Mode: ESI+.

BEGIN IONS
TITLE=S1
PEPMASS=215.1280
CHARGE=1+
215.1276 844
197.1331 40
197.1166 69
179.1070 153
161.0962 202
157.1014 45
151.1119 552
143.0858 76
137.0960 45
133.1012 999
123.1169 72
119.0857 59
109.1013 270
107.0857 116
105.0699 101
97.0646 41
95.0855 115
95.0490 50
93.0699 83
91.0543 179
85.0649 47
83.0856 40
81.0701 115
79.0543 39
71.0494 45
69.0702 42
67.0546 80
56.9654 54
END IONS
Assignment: Losses from the precursor: 2 H2O to 179.1070, 3 H2O to 161.0962, CH2O2 + H2O to 151.1119. Main product ions: 179.1070 C11H15O2+, 161.0962 C11H13O+, 151.1119 C10H15O+, 109.1013 C8H13+, 107.0857 C8H11+, 91.0543 C7H7+. A weak lead: FA 11:2;O2, C11H18O4, [M+H]+. Eluted at 184 s.

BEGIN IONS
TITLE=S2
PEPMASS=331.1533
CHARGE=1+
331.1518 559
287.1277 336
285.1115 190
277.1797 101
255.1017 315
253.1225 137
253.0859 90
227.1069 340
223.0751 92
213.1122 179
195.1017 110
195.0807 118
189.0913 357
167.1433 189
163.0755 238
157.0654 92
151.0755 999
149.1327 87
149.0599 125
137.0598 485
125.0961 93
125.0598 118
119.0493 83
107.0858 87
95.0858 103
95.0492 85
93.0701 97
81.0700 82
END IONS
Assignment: Losses from the precursor: C2H6O to 285.1115. Candidate ion formulas, none certain: C19H23O5+ (score 0.88, explains 97%). Assuming C19H23O5+: fragments: 287.1277 C17H19O4+, 255.1017 C16H15O3+, 227.1069 C15H15O2+, 189.0913 C12H13O2+, 151.0755 C9H11O2+, 137.0598 C8H9O2+. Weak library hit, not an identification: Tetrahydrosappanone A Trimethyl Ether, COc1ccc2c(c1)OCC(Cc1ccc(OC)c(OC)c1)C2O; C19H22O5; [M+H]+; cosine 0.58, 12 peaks. Eluted at 182 s.

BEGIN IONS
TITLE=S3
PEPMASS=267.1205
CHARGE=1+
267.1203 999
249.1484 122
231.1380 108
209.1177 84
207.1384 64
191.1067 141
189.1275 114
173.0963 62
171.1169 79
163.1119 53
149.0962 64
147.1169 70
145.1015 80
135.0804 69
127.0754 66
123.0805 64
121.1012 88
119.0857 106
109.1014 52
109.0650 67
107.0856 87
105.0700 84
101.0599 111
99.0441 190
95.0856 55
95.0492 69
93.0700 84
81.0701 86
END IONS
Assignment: Assigned ions: 191.1067 C12H15O2+, 99.0441 C5H7O2+. Ion C12H20NaO5+, likely [M+Na]+ of C12H20O5; structure open. Eluted at 180 s.

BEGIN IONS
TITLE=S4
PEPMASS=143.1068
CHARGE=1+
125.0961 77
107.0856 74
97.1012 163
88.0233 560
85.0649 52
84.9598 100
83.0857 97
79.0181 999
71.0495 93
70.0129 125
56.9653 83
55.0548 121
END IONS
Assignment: Losses from the precursor: CH2O2 to 97.1012. Peaks explained: 107.0856 C8H11+, 97.1012 C7H13+, 85.0649 C5H9O+, 83.0857 C6H11+, 71.0495 C4H7O+, 55.0548 C4H7+. Ion C8H15O2+, likely [M+H]+ of C8H14O2; structure open. Some main peaks are unassigned, so the spectrum may be mixed. Eluted at 180 s.

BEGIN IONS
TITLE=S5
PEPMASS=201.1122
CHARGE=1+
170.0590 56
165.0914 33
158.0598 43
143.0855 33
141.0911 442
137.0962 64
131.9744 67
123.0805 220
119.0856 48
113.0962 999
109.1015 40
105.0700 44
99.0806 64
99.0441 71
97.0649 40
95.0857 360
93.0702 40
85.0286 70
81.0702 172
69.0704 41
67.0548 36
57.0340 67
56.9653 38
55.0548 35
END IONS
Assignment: Losses from the precursor: C2H4O2 to 141.0911. Main product ions: 141.0911 C8H13O2+, 113.0962 C7H13O+, 95.0857 C7H11+. Ion C10H17O4+, likely [M+H]+ of C10H16O4; structure open. Eluted at 182 s.

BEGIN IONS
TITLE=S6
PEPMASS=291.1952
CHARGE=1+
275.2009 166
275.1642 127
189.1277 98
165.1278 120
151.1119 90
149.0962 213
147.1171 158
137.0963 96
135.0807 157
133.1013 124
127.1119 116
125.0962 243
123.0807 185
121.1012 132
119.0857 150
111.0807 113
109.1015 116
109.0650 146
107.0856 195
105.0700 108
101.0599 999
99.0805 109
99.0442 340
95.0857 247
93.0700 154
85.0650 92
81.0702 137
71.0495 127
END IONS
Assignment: Fragment formulas: 149.0962 C10H13O+, 147.1171 C11H15+, 107.0856 C8H11+, 101.0599 C5H9O2+, 99.0442 C5H7O2+, 95.0857 C7H11+. Ion C18H27O3+, likely [M+H]+ of C18H26O3; structure open. Eluted at 188 s.

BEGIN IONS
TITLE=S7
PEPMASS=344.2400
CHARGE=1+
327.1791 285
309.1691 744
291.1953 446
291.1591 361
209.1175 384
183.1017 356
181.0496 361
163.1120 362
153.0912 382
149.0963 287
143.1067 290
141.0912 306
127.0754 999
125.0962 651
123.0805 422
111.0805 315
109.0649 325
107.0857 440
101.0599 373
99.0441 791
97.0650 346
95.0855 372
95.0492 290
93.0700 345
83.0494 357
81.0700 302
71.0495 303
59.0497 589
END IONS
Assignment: Fragments with one fitting formula: 107.0857 C8H11+, 95.0855 C7H11+, 93.0700 C7H9+, 81.0700 C6H9+, 71.0495 C4H7O+, 59.0497 C3H7O+. Eluted at 186 s.

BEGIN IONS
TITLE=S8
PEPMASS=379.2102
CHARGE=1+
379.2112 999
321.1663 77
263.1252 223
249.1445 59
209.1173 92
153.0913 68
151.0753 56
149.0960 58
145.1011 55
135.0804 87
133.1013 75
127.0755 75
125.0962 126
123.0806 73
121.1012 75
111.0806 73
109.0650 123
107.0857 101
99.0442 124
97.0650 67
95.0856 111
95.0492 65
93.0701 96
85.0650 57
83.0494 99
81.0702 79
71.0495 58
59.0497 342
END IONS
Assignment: Best ion formula, uncertain: C19H32NaO6+. Another ion of the same compound would help confirm this. Eluted at 186 s.

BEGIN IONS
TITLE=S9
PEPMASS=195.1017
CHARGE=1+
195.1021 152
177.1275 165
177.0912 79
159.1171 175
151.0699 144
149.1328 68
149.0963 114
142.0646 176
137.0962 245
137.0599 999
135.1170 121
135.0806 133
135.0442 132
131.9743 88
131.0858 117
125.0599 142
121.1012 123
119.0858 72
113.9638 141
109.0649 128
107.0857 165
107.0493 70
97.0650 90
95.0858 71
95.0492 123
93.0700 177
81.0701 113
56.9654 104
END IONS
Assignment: Losses from the precursor: CH2O2 to 149.0963, C2H4O2 to 135.0806, CH2O2 + H2O to 131.0858. Peaks explained: 137.0962 C9H13O+, 137.0599 C8H9O2+. Ion C11H15O3+, likely [M+H]+ of C11H14O3; structure open. Eluted at 178 s.
Chance of each structure for C11H14O3 [M+H]+: Zingerone, COc1cc(CCC(C)=O)ccc1O (0.26); not listed (0.74)

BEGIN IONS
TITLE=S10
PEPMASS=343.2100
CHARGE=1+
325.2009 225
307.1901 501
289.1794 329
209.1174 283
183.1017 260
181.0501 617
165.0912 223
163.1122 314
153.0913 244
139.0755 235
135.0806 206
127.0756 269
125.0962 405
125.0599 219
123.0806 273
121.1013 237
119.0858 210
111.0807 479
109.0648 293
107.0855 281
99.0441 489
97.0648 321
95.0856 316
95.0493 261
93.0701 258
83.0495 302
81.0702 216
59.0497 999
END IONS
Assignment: Losses from the precursor: H2O to 325.2009, 2 H2O to 307.1901, 3 H2O to 289.1794. Ion C18H31O6+, likely [M+H]+ of C18H30O6; structure open. Eluted at 179 s.

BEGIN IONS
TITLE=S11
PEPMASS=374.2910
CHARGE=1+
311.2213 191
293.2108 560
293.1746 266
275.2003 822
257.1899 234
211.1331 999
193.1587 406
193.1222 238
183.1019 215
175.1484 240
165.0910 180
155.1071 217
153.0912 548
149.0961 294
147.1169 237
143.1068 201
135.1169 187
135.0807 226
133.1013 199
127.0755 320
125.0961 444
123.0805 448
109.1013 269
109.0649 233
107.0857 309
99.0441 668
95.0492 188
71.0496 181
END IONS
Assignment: Fragments with one fitting formula: 155.1071 C9H15O2+, 147.1169 C11H15+, 135.1169 C10H15+, 109.1013 C8H13+, 107.0857 C8H11+, 71.0496 C4H7O+. Candidate ion formulas, none certain: C20H40NO5+ (score 0.41, explains 88%). Eluted at 178 s.

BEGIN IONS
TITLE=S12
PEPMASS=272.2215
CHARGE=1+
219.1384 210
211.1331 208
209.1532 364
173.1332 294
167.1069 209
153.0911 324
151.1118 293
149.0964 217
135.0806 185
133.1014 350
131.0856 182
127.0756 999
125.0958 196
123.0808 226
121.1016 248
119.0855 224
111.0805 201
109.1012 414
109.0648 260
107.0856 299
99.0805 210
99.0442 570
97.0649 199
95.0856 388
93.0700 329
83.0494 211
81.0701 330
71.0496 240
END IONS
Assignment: Peaks explained: 209.1532 C13H21O2+, 127.0756 C7H11O2+, 109.1012 C8H13+, 99.0442 C5H7O2+, 95.0856 C7H11+, 81.0701 C6H9+. Ion C15H30NO3+, likely [M+NH4]+ of C15H26O3; structure open. Eluted at 178 s.

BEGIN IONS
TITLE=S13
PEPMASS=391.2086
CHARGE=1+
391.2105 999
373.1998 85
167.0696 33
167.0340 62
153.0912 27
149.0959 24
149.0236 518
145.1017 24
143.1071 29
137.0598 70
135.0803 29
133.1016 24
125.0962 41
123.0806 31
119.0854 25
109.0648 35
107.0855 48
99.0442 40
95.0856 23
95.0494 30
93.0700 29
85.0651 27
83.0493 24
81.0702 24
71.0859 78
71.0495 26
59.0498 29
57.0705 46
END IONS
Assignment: Losses from the precursor: H2O to 373.1998. Main product ions: 373.1998 C20H30NaO5+, 167.0340 C8H7O4+, 149.0236 C8H5O3+, 137.0598 C8H9O2+, 107.0855 C8H11+, 71.0859 C5H11+. Best ion formula, uncertain: C20H32NaO6+. Eluted at 190 s.

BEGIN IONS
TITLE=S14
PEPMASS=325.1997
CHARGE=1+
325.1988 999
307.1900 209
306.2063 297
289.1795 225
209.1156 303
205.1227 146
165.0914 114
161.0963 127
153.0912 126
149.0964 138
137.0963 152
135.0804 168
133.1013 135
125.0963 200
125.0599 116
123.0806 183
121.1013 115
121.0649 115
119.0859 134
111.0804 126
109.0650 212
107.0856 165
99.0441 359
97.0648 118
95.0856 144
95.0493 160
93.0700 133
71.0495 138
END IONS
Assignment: Losses from the precursor: H2O to 307.1900, 2 H2O to 289.1795. Fragments with one fitting formula: 119.0859 C9H11+, 107.0856 C8H11+, 95.0856 C7H11+, 93.0700 C7H9+, 71.0495 C4H7O+. Eluted at 185 s.

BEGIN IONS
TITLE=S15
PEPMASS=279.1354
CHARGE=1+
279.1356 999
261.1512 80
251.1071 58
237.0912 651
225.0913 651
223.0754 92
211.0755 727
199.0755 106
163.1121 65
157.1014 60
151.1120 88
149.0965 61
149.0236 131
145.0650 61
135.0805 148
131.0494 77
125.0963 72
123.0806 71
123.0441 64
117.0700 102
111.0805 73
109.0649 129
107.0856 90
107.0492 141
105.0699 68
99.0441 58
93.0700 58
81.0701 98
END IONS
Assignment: Fragments with one fitting formula: 157.1014 C12H13+, 149.0965 C10H13O+, 117.0700 C9H9+, 107.0856 C8H11+, 105.0699 C8H9+, 93.0700 C7H9+, 81.0701 C6H9+. Candidate ion formulas, none certain: C11H23N2O4S+ (score 0.11, explains 93%). Eluted at 184 s.

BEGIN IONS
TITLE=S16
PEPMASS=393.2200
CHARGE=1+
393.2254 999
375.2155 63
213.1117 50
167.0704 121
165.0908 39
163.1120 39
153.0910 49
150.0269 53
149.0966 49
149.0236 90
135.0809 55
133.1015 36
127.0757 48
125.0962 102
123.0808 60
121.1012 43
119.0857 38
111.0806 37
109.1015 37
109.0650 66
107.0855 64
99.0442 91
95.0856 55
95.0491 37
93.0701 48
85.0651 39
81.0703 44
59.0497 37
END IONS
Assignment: Fragments with one fitting formula: 149.0966 C10H13O+, 135.0809 C9H11O+, 127.0757 C7H11O2+, 107.0855 C8H11+, 95.0856 C7H11+, 93.0701 C7H9+, 85.0651 C5H9O+, 81.0703 C6H9+. Eluted at 183 s.

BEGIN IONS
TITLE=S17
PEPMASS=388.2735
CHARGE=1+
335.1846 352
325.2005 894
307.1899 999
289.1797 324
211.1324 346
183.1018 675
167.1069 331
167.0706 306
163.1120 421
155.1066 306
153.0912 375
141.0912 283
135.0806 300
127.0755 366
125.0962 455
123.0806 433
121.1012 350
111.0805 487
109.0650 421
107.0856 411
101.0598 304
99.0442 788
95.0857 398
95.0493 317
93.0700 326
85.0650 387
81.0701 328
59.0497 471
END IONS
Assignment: Fragments with one fitting formula: 107.0856 C8H11+, 95.0857 C7H11+, 93.0700 C7H9+, 81.0701 C6H9+, 59.0497 C3H7O+. Eluted at 183 s.

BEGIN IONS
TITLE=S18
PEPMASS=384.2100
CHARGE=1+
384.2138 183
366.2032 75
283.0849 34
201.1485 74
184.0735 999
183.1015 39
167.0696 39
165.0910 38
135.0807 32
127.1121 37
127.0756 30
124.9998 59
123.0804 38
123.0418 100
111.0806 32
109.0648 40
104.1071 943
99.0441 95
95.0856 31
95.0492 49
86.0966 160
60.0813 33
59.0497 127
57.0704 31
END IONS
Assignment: Fragments with one fitting formula: 104.1071 C5H14NO+, 86.0966 C5H12N+, 59.0497 C3H7O+. Commonly read as 104.1071 (choline), though other structures fit. Eluted at 187 s.

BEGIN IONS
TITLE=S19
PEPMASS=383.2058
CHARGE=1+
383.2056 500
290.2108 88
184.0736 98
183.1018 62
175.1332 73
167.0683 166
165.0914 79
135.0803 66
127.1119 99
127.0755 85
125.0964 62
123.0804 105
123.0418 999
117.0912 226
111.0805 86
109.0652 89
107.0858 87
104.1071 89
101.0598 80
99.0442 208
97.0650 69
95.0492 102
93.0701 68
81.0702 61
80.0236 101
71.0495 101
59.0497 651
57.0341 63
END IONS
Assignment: Ion C18H32NaO7+, likely [M+Na]+ of C18H32O7; structure open. Another ion of the same compound would help confirm this. Eluted at 190 s.

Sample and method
Organism: Homo sapiens
Mass spectrometer: Q Exactive
Material: arm skin
Clinical group: healthy
Extract: ethanol-water (9:1)
Method: C18 positive ESI, Q Exactive
Title: Amerindians UrbanizationGradient
